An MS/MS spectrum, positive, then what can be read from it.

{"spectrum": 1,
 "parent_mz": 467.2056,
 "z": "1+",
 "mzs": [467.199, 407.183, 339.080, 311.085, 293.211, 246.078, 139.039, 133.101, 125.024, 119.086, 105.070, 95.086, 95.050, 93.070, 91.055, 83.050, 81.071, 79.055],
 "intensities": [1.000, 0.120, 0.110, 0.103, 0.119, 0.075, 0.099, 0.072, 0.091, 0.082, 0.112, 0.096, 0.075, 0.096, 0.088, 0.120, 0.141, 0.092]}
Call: Low-mass fragments fit 139.039 C7H7O3+, 133.101 C10H13+, 125.024 C6H5O3+, 119.086 C9H11+, 105.070 C8H9+, 95.086 C7H11+, 95.050 C6H7O+, 93.070 C7H9+, 91.055 C7H7+, 83.050 C5H7O+. Retention 11.6 min.

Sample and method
Organism listed for the study: Streptomyces
Instrument: Q Exactive
Genotype: wild type
Extract: methanol
Data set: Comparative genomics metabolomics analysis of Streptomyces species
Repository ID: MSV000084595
